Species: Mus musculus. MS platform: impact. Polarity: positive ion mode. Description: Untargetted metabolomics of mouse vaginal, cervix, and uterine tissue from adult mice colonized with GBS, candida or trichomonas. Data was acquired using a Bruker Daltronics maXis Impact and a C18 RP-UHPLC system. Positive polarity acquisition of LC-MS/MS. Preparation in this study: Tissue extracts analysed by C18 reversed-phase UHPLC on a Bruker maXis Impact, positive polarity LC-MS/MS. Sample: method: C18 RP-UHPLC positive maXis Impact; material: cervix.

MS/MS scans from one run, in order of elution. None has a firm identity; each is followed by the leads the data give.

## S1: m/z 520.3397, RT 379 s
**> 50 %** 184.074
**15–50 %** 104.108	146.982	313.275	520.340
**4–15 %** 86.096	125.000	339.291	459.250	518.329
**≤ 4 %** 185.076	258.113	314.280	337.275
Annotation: A weak lead: LPC 18:2, C26H50NO7P, [M+H]+. (p = 0.54).
Peak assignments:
  86.096 C5H12N+
  104.108 C5H14NO+
  125.000 C2H6O4P+
  184.074 C5H15NO4P+
  313.275 C19H37O3+
  339.291 C21H39O3+ (loss of C5H12NO4P)
  520.340 C26H51NO7P+ precursor

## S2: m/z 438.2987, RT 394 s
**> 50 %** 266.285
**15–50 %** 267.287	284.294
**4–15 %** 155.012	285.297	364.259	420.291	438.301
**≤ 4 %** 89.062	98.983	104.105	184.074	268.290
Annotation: A weak lead: LPE O-16:1, C21H44NO6P, [M+H]+. A better scan would help confirm this. (p = 0.56).
Peak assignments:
  155.012 C3H8O5P+
  266.285 C18H36N+ (loss of C3H9O6P)
  420.291 C21H43NO5P+ (loss of H2O)
  438.301 C21H45NO6P+ precursor

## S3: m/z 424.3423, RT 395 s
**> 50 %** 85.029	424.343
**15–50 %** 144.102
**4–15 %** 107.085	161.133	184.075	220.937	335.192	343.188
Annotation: Ion formula probably C25H46NO4+. (p = 0.74).
Peak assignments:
  85.029 C4H5O2+
  107.085 C8H11+
  144.102 C7H14NO2+
  161.133 C12H17+
  424.343 C25H46NO4+ precursor

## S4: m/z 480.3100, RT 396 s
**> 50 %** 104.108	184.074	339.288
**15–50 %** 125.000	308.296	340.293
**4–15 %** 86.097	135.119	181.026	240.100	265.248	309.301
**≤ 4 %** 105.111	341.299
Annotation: Ion formula C23H47NO7P+; adduct and structure open. (p = 1.00).
Peak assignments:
  86.097 C5H12N+
  104.108 C5H14NO+
  125.000 C2H6O4P+
  184.074 C5H15NO4P+
  240.100 C8H19NO5P+
  308.296 C20H38NO+ (loss of C3H9O6P)

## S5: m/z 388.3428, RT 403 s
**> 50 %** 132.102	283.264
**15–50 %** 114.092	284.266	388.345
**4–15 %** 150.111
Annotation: Likely 2-[bis(2-hydroxyethyl)amino]ethyl hexadecanoate, CCCCCCCCCCCCCCCC(=O)OCCN(CCO)CCO or a close isomer (C22H45NO4, [M+H]+). Class: Fatty Acyls. (p = 0.71).
Structure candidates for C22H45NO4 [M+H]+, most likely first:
  2-[bis(2-hydroxyethyl)amino]ethyl hexadecanoate, CCCCCCCCCCCCCCCC(=O)OCCN(CCO)CCO (71%)
  something else (29%)
Peak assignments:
  114.092 C6H12NO+
  132.102 C6H14NO2+
  283.264 C18H35O2+ (loss of C4H11NO2)
  388.345 C22H46NO4+ precursor

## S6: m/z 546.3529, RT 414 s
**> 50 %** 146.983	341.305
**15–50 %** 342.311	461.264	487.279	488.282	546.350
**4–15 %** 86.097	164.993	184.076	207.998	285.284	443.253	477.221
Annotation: Likely the lipid LPC 18:0 (C26H54NO7P, [M+Na]+). (p = 0.78).
Peak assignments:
  86.097 C5H12N+
  146.983 C2H5NaO4P+
  164.993 C2H7NaO5P+
  184.076 C12H10NO+
  341.305 C21H41O3+
  443.253 C21H41NaO6P+ (loss of C5H13NO)
  461.264 C21H43NaO7P+ (loss of C5H11N)
  546.350 C26H54NNaO7P+ precursor

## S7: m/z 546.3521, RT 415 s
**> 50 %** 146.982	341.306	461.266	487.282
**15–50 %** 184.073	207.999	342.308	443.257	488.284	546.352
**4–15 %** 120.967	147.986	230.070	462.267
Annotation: Likely the lipid LPC 18:0 (C26H54NO7P, [M+Na]+). (p = 0.77).
Peak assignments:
  146.982 C2H5NaO4P+
  207.999 C3H8NNaO6P+
  341.306 C21H41O3+
  443.257 C21H41NaO6P+ (loss of C5H13NO)
  461.266 C21H43NaO7P+ (loss of C5H11N)
  487.282 C23H45NaO7P+ (loss of C3H9N)
  546.352 C26H54NNaO7P+ precursor

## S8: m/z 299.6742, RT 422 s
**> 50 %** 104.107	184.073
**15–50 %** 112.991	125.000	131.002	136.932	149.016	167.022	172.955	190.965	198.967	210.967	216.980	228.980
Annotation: Not annotated.

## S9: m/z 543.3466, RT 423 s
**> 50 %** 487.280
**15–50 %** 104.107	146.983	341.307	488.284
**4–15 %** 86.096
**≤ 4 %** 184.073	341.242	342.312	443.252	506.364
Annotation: Small ions: 104.107 C5H14NO+, 86.096 C5H12N+.

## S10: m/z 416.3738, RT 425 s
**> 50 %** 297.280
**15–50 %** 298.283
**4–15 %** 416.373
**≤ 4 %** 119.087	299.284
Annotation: Ion formula probably C24H50NO4+. (p = 0.75).
Structure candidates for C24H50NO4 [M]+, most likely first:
  CCCCCCCCCCCCCCCCC(=O)OCC[N+](C)(CCO)CCO (in silico) (11%)
  something else (89%)
Peak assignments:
  297.280 C19H37O2+ (loss of C5H13NO2)
  416.373 C24H50NO4+ precursor

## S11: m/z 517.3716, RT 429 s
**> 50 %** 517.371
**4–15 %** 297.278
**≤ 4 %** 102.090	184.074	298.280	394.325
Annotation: Ion formula probably C26H54NaO8+. Another ion of the same compound would help confirm this.

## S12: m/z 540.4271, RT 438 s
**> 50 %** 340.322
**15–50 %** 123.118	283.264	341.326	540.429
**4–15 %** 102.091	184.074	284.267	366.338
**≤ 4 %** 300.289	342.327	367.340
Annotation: Ion C31H58NO6+, likely [M+H]+ of C31H57NO6; structure open. (p = 0.81).
Structure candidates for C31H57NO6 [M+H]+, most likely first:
  CCCCCCCCCCCCCCCC(=O)OCCN1C(C)(C)CC(OC(=O)CCC(=O)O)CC1(C)C (in silico) (23%)
  something else (77%)
Peak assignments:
  102.091 C5H12NO+
  123.118 C9H15+
  283.264 C18H35O2+
  340.322 C21H42NO2+
  366.338 C23H44NO2+ (loss of C8H14O4)
  540.429 C31H58NO6+ precursor

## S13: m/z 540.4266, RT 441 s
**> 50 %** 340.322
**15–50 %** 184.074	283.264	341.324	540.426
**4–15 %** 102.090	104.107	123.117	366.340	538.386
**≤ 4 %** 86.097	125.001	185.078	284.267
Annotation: Small ions: 123.117 C9H15+, 104.107 C5H14NO+.

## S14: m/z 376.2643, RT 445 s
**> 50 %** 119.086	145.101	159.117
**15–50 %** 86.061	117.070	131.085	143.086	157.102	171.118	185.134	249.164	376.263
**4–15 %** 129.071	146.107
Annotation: Ion formula probably C26H34NO+. (p = 0.58).
Peak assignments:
  86.061 C4H8NO+
  117.070 C9H9+
  119.086 C9H11+
  129.071 C10H9+
  131.085 C10H11+
  143.086 C11H11+
  145.101 C11H13+
  157.102 C12H13+
  159.117 C12H15+
  171.118 C13H15+
  185.134 C14H17+ (loss of C12H17NO)
  249.164 C19H21+ (loss of C7H13NO)
  376.263 C26H34NO+ precursor

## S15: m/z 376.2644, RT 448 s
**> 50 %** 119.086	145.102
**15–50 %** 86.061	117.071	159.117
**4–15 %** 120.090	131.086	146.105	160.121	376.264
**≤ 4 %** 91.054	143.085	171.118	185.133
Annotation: Ion C26H34NO+, likely [M+H]+ of C26H33NO; structure open. (p = 0.88).
Peak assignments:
  86.061 C4H8NO+
  117.071 C9H9+
  119.086 C9H11+
  131.086 C10H11+
  145.102 C11H13+
  159.117 C12H15+
  376.264 C26H34NO+ precursor

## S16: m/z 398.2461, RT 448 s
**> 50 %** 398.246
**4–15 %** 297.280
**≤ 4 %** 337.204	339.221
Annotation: Ion formula C26H33NNaO+; adduct and structure open. Another ion of the same compound would help confirm this.

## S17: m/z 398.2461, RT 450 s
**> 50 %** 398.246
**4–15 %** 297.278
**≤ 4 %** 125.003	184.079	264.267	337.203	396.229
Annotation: Ion formula C26H33NNaO+; adduct and structure open. Another ion of the same compound would help confirm this.

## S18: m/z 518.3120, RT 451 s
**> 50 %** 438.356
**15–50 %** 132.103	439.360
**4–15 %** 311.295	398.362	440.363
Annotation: Ion C24H49NNaO7S+, likely [M+Na]+ of C24H49NO7S; structure open. (p = 0.89).
Structure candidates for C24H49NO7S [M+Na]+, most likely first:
  CCCCCCCCCCCCCCCCCC(=O)OCCN(CCO)CCOS(=O)(=O)O (in silico) (21%)
  something else (79%)
Peak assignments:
  132.103 C6H14NO2+
  311.295 C20H39O2+
  438.356 C24H49NNaO4+ (loss of SO3)

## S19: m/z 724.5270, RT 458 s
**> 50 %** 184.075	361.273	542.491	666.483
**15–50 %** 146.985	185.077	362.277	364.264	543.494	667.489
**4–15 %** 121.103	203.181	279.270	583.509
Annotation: Ion formula C41H75NO7P+; adduct and structure open.

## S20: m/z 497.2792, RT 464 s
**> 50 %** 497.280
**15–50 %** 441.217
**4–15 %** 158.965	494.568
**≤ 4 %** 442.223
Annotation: [M+H]+ of C24H40N4O5S; best candidate, uncertain: Cc1c(C)c(S(=O)(=O)NC(N)=NCCCC(N)C(=O)OC(C)(C)C)c(C)c2c1OC(C)(C)CC2. A better scan would help confirm this. (p = 0.53).
Structure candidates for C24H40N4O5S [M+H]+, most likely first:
  Cc1c(C)c(S(=O)(=O)NC(N)=NCCCC(N)C(=O)OC(C)(C)C)c(C)c2c1OC(C)(C)CC2 (53%)
  something else (47%)
Peak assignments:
  441.217 C20H33N4O5S+ (loss of C4H8)
  497.280 C24H41N4O5S+ precursor

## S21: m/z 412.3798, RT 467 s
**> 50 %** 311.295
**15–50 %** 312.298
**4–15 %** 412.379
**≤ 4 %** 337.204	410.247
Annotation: Ion formula probably C25H50NO3+. (p = 0.74).
Structure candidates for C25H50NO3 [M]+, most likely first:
  2-(4-methylmorpholin-4-ium-4-yl)ethyl octadecanoate, CCCCCCCCCCCCCCCCCC(=O)OCC[N+]1(C)CCOCC1 (24%)
  something else (76%)
Peak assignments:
  311.295 C20H39O2+ (loss of C5H11NO)
  412.379 C25H50NO3+ precursor

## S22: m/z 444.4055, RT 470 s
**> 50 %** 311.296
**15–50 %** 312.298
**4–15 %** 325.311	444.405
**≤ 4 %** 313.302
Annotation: Ion formula probably C26H54NO4+. (p = 0.68).
Structure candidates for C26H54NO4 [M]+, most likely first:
  CCCCCCCCCCCCCCCCCC(=O)OCC[N+](C)(C)CCOCCO (in silico) (11%)
  something else (89%)
Peak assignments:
  311.296 C20H39O2+ (loss of C6H15NO2)
  325.311 C21H41O2+ (loss of C5H13NO2)
  444.405 C26H54NO4+ precursor

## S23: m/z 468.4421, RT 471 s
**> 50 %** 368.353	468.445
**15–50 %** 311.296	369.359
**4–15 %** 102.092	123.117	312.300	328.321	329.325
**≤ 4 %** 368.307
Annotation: Tentatively CCCCCCCCCCCCCCCCCC(=O)OCCN1C(C)(C)CC(O)CC1(C)C or a related isomer (C29H57NO3, [M+H]+). (p = 0.63).
Structure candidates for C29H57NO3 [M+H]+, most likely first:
  CCCCCCCCCCCCCCCCCC(=O)OCCN1C(C)(C)CC(O)CC1(C)C (63%)
  something else (37%)
Peak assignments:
  102.092 C5H12NO+
  123.117 C9H15+
  311.296 C20H39O2+ (loss of C9H19NO)
  368.353 C23H46NO2+ (loss of C6H12O)
  468.445 C29H58NO3+ precursor

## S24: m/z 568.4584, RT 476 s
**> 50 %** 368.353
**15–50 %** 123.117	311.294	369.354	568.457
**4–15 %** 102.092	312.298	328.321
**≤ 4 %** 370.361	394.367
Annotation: Ion C33H62NO6+, likely [M+H]+ of C33H61NO6; structure open. (p = 0.88).
Structure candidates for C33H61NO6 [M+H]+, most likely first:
  CCCCCCCCCCCCCCCCCC(=O)OCCN1C(C)(C)CC(OC(=O)CCC(=O)O)CC1(C)C (in silico) (22%)
  something else (78%)
Peak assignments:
  102.092 C5H12NO+
  123.117 C9H15+
  328.321 C20H42NO2+
  368.353 C23H46NO2+
  568.457 C33H62NO6+ precursor

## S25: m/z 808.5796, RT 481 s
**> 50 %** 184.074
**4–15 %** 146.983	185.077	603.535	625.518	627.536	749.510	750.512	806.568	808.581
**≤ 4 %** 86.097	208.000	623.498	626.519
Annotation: Likely the lipid PC 38:6 (C46H80NO8P, [M+H]+). The selected precursor is its M+2 isotope peak. (p = 0.73)

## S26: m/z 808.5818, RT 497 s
**> 50 %** 146.982	184.074	749.510	808.583
**15–50 %** 603.536	625.517	626.521	750.514	805.555
**4–15 %** 86.097	604.540	622.490	746.480	806.565
Annotation: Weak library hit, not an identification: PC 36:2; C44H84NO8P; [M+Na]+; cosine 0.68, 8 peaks. Losses from the precursor: C3H9N to 749.510. Small ions: 86.097 C5H12N+.

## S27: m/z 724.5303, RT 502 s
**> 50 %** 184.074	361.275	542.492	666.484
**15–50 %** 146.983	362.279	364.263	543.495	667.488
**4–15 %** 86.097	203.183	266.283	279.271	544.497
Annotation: Ion formula C41H75NO7P+; adduct and structure open.

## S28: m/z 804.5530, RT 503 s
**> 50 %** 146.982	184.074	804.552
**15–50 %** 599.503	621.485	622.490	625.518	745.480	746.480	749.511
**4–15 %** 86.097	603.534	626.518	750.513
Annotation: A weak lead: PC 36:4, C44H80NO8P, [M+Na]+. (p = 0.59).
Peak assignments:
  86.097 C5H12N+
  146.982 C2H5NaO4P+
  599.503 C37H68NaO4+
  745.480 C41H71NaO8P+ (loss of C3H9N)
  746.480 C40H70NNaO8P+ (loss of C4H10)
  749.511 C41H75NaO8P+ (loss of C3H5N)
  804.552 C44H80NNaO8P+ precursor

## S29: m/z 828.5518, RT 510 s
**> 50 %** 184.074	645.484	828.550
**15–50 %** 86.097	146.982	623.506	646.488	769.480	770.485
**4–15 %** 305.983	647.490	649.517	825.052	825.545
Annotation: Losses from the precursor: C3H9N to 769.480. Small ions: 86.097 C5H12N+.
